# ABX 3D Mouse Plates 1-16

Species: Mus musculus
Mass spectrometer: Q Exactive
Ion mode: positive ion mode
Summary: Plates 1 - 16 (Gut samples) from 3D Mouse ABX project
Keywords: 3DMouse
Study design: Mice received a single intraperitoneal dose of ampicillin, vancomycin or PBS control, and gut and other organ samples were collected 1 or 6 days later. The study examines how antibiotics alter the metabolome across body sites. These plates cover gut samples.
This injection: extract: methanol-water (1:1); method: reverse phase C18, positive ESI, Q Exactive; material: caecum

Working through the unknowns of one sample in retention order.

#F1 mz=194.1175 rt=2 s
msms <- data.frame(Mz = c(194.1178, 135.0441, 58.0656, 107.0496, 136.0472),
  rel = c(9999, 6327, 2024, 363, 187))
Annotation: Tentatively (4-carboxyphenyl)methyl-trimethylazanium, C[N+](C)(C)Cc1ccc(C(=O)O)cc1 (C11H16NO2, [M]+). Confidence 0.58.
Peak assignments: 58.0656 C3H8N+; 107.0496 C7H7O+ (loss of C4H9NO); 135.0441 C8H7O2+ (loss of C3H9N); 194.1178 C11H16NO2+ precursor
Possible structures for C11H16NO2 [M]+ (probability): (4-carboxyphenyl)methyl-trimethylazanium, C[N+](C)(C)Cc1ccc(C(=O)O)cc1 0.58; (3-carboxyphenyl)methyl-trimethylazanium, C[N+](C)(C)Cc1cccc(C(=O)O)c1 0.06; none of these 0.36

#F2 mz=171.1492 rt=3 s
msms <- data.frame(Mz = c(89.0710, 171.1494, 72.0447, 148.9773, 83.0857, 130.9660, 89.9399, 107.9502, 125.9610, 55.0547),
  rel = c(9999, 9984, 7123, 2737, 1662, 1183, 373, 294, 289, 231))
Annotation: Likely formula C9H18N2O ([M+H]+, ion C9H19N2O+). Confidence 0.89.
Peak assignments: 72.0447 C3H6NO+ (loss of C6H13N); 83.0857 C6H11+ (loss of C3H8N2O); 89.0710 C3H9N2O+ (loss of C6H10); 171.1494 C9H19N2O+ precursor
Possible structures for C9H18N2O [M+H]+ (probability): 3-Cyclohexyl-1,1-dimethylurea, CN(C)C(=O)NC1CCCCC1 0.28; none of these 0.72

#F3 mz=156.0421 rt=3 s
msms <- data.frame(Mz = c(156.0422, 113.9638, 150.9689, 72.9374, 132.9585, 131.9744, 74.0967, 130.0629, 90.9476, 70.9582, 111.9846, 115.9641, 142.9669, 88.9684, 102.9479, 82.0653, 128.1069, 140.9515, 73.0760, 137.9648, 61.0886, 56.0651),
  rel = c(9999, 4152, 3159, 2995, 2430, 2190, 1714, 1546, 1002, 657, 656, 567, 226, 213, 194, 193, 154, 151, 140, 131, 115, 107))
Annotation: Reads as inorganic or metal-containing ion. This scan alone may not settle the call. Confidence 0.78.

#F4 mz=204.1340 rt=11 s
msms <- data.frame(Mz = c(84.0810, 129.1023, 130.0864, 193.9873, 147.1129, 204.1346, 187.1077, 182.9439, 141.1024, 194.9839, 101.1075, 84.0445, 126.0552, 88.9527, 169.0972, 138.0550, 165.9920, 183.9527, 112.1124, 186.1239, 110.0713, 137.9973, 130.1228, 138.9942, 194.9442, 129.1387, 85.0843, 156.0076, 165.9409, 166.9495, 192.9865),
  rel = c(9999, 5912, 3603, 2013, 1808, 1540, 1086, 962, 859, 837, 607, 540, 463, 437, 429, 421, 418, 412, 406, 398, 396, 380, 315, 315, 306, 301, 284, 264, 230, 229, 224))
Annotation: [M+H]+ of C8H17N3O3; probably GK dipeptide, NCCCCC(NC(=O)CN)C(=O)O or a near isomer. Confidence 0.74.
Peak assignments: 84.0445 C4H6NO+; 84.0810 C5H10N+; 101.1075 C5H13N2+; 112.1124 C7H14N+ (loss of CH4N2O3); 126.0552 C6H8NO2+ (loss of C2H10N2O); 130.0864 C6H12NO2+ (loss of C2H6N2O); 141.1024 C7H13N2O+ (loss of CH5NO2); 147.1129 C6H15N2O2+ (loss of C2H3NO); 169.0972 C8H13N2O2+ (loss of H2O + NH3); 187.1077 C8H15N2O3+ (loss of NH3); 204.1346 C8H18N3O3+ precursor
Possible structures for C8H17N3O3 [M+H]+ (probability): GK dipeptide, NCCCCC(NC(=O)CN)C(=O)O 0.74; none of these 0.26

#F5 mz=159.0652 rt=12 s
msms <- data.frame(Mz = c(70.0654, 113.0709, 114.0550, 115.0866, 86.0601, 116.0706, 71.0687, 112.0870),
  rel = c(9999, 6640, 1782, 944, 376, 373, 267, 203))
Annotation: Fragments with one fitting formula: 114.0550 C5H8NO2+, 113.0709 C5H9N2O+.

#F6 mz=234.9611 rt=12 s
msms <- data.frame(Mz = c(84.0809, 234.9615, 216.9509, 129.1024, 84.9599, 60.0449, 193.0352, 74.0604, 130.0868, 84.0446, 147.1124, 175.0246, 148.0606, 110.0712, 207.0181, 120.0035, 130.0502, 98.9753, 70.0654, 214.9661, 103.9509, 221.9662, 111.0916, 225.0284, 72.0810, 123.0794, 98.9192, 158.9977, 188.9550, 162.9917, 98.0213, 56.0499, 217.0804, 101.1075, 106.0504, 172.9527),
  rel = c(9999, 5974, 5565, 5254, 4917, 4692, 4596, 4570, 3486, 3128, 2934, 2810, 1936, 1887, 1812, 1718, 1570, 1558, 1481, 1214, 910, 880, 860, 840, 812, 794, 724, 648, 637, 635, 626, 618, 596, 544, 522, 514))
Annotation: Reads as inorganic or metal-containing ion. This scan alone may not settle the call. Confidence 0.78.

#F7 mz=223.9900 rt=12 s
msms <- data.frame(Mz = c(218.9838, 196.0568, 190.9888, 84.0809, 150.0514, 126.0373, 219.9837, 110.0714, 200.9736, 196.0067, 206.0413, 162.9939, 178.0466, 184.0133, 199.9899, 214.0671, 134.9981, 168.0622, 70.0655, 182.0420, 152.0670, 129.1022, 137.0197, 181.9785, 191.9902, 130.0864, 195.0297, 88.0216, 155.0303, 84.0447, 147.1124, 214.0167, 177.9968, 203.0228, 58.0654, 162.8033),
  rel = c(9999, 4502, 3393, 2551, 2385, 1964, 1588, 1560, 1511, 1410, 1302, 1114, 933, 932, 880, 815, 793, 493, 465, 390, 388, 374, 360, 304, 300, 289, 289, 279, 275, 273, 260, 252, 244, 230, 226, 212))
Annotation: No confident match or formula.

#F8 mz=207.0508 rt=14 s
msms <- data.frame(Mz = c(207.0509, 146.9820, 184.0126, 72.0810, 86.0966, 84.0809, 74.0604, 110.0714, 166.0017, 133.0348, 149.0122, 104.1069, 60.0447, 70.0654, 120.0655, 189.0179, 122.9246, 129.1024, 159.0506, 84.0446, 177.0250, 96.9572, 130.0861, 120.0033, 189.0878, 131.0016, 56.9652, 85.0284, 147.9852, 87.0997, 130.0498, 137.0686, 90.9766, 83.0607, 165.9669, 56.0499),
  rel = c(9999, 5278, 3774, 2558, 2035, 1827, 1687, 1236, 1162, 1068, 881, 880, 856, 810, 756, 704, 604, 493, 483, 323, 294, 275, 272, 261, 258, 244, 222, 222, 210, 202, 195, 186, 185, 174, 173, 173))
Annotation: Fragments with one fitting formula: 110.0714 C5H8N3+, 84.0446 C4H6NO+, 60.0447 C2H6NO+. Often a marker: 110.0714 (histidine immonium); isomers are possible.

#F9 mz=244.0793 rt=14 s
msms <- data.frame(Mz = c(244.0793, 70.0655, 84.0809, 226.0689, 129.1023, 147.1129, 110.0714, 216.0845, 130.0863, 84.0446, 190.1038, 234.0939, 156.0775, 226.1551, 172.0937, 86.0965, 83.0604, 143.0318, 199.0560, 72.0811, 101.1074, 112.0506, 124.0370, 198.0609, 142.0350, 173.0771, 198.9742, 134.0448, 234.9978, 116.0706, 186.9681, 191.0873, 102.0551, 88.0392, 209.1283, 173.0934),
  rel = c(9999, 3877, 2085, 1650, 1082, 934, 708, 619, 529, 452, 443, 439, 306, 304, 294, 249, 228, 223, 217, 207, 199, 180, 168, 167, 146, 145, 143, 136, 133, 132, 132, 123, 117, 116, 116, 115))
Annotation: Likely formula C8H15NO6 ([M+Na]+, ion C8H15NNaO6+). This scan alone may not settle the call. Confidence 0.82.
Peak assignments: 70.0655 C4H8N+; 72.0811 C4H10N+; 84.0446 C4H6NO+; 84.0809 C5H10N+; 86.0965 C5H12N+; 124.0370 C4H7NNaO2+; 130.0863 C6H12NO2+; 143.0318 C4H8NaO4+; 172.0937 C6H15NNaO3+ (loss of C2O3); 216.0845 C7H15NNaO5+ (loss of CO); 226.0689 C8H13NNaO5+ (loss of H2O); 244.0793 C8H15NNaO6+ precursor
Possible structures for C8H15NO6 [M+Na]+ (probability): N-acetylglucosamine, CC(=O)NC1C(O)OC(CO)C(O)C1O 0.20; CN(C=O)C1C(O)OC(CO)C(O)C1O 0.11; N-Acetyl-D-Mannosamine, CC(=O)NC(C=O)C(O)C(O)C(O)CO 0.07; none of these 0.62

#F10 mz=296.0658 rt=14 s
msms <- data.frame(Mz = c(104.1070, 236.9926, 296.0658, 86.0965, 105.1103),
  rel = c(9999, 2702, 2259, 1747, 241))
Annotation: Likely Glycero-3-phosphocholine, C[N+](C)(C)CCOP(=O)([O-])OCC(O)CO (C8H20NO6P, [M+K]+). Confidence 0.87.
Peak assignments: 86.0965 C5H12N+; 104.1070 C5H14NO+ choline; 236.9926 C5H11KO6P+ (*CCOP(=O)([O-])OCC(O)CO); 296.0658 C8H20KNO6P+ precursor
Possible structures for C8H20NO6P [M+K]+ (probability): Glycero-3-phosphocholine, C[N+](C)(C)CCOP(=O)([O-])OCC(O)CO 0.87; none of these 0.13

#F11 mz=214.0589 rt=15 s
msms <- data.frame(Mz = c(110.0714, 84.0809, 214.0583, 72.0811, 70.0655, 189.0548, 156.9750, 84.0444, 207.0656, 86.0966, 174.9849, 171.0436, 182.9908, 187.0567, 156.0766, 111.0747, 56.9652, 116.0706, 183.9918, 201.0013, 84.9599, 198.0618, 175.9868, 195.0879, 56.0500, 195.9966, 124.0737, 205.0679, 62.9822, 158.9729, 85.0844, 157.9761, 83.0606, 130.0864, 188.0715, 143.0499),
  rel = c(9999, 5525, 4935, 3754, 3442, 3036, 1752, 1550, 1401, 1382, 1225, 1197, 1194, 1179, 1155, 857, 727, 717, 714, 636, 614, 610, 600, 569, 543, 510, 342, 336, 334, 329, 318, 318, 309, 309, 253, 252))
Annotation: Tentatively Citrulline, NC(=O)NCCCC(N)C(=O)O (C6H13N3O3, [M+K]+). Confidence 0.55.
Peak assignments: 56.0500 C3H6N+; 70.0655 C4H8N+; 72.0811 C4H10N+; 84.0444 C4H6NO+; 84.0809 C5H10N+; 86.0966 C5H12N+; 110.0714 C5H8N3+; 116.0706 C5H10NO2+ (loss of CH3KN2O); 156.0766 C6H10N3O2+ (loss of H3KO); 214.0583 C6H13KN3O3+ precursor
Possible structures for C6H13N3O3 [M+K]+ (probability): Citrulline, NC(=O)NCCCC(N)C(=O)O 0.55; none of these 0.45

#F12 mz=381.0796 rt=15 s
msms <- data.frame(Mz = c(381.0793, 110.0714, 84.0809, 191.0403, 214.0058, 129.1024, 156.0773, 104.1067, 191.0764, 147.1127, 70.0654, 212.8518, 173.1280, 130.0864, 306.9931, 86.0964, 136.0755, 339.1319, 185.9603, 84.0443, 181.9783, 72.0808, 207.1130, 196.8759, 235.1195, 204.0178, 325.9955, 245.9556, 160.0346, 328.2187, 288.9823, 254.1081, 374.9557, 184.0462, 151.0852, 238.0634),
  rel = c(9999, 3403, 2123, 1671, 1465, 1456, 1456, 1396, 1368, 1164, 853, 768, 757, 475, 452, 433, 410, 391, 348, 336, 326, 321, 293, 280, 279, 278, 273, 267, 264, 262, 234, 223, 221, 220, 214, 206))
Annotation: Reads as inorganic or metal-containing ion. This scan alone may not settle the call. Confidence 0.78.

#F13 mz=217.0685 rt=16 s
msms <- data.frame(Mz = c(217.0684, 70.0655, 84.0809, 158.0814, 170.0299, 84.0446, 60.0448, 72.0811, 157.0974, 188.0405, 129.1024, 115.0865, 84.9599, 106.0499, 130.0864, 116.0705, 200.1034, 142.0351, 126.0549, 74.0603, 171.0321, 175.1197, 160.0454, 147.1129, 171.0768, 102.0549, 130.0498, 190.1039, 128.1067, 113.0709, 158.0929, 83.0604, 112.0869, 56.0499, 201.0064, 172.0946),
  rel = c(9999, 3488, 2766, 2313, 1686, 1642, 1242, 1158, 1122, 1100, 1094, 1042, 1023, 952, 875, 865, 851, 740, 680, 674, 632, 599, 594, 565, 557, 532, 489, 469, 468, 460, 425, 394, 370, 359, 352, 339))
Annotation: Fragments with one fitting formula: 171.0768 C7H11N2O3+, 126.0549 C6H8NO2+, 113.0709 C5H9N2O+, 106.0499 C3H8NO3+, 84.0446 C4H6NO+, 83.0604 C4H7N2+, 74.0603 C3H8NO+, 70.0655 C4H8N+, 60.0448 C2H6NO+, 56.0499 C3H6N+. Often a marker: 84.0446 (glutamate or glutamine fragment), 70.0655 (proline immonium); isomers are possible.

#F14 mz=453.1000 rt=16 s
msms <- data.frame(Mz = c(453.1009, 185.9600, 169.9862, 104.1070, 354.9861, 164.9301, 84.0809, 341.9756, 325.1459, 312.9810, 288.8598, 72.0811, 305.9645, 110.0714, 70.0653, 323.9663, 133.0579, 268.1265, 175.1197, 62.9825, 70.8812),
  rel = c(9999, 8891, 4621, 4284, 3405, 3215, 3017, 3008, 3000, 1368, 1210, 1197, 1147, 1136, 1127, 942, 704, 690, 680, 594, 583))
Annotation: [2M+Na]+ of C5H14NO6P; a weak lead is glycerol-3-phosphoethanolamine, NCCOP(=O)(O)OCC(O)CO or something close to it. This ion alone may not settle the call. Confidence 0.54.
Peak assignments: 70.0653 C4H8N+; 72.0811 C4H10N+; 84.0809 C5H10N+; 104.1070 C5H14NO+; 453.1009 C10H28N2NaO12P2+ precursor

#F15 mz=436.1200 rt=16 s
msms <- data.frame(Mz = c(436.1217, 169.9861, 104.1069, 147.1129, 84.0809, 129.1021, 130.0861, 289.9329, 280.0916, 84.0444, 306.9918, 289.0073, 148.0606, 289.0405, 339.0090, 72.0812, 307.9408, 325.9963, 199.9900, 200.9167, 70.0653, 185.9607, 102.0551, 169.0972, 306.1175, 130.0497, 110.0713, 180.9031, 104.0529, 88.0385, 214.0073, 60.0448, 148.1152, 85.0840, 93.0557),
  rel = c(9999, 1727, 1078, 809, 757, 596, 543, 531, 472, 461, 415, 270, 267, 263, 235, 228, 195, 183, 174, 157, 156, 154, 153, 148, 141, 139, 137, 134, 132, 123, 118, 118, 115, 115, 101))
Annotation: Fragments with one fitting formula: 169.0972 C8H13N2O2+, 148.0606 C5H10NO4+, 147.1129 C6H15N2O2+, 130.0861 C6H12NO2+, 130.0497 C5H8NO3+, 110.0713 C5H8N3+, 104.1069 C5H14NO+, 102.0551 C4H8NO2+, 84.0809 C5H10N+, 84.0444 C4H6NO+, 72.0812 C4H10N+, 70.0653 C4H8N+, 60.0448 C2H6NO+. Often a marker: 104.1069 (choline), 84.0809 (lysine or pipecolate immonium), 84.0444 (glutamate or glutamine fragment); isomers are possible. Ranked ion formulas (unconfirmed): C16H26N3O7S2+ 0.25.

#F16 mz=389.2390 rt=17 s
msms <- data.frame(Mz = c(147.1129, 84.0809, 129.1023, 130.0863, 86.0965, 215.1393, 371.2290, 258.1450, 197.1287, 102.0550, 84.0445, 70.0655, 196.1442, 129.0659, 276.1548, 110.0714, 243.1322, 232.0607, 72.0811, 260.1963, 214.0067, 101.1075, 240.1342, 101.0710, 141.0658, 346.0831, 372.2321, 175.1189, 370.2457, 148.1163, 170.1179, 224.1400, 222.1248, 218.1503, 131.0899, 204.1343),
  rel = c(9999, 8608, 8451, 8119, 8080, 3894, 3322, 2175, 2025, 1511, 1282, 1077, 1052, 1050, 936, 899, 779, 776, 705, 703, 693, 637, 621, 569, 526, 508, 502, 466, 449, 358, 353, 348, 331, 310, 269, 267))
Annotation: [M+H]+ of C17H32N4O6; a weak lead is glutamylleucyllysine, CC(C)CC(NC(=O)C(N)CCC(=O)O)C(=O)NC(CCCCN)C(=O)O or something close to it. Class: Polypeptides. Confidence 0.52.
Peak assignments: 70.0655 C4H8N+; 72.0811 C4H10N+; 84.0445 C4H6NO+; 84.0809 C5H10N+; 86.0965 C5H12N+; 101.0710 C4H9N2O+; 101.1075 C5H13N2+; 102.0550 C4H8NO2+; 110.0714 C5H8N3+; 129.0659 C5H9N2O2+; 130.0863 C6H12NO2+; 141.0658 C6H9N2O2+; 147.1129 C6H15N2O2+; 175.1189 C6H15N4O2+; 196.1442 C10H18N3O+; 197.1287 C10H17N2O2+; 215.1393 C10H19N2O3+; 240.1342 C11H18N3O3+; 258.1450 C11H20N3O4+; 260.1963 C12H26N3O3+; 276.1548 C11H22N3O5+; 371.2290 C17H31N4O5+ (loss of H2O)
Possible structures for C17H32N4O6 [M+H]+ (probability): glutamylleucyllysine, CC(C)CC(NC(=O)C(N)CCC(=O)O)C(=O)NC(CCCCN)C(=O)O 0.21; leucylglutamyllysine, CC(C)CC(N)C(=O)NC(CCC(=O)O)C(=O)NC(CCCCN)C(=O)O 0.09; glutamylisoleucyllysine, CCC(C)C(NC(=O)C(N)CCC(=O)O)C(=O)NC(CCCCN)C(=O)O 0.06; IEK, CCC(C)C(N)C(=O)NC(CCC(=O)O)C(=O)NC(CCCCN)C(=O)O 0.04; none of these 0.60
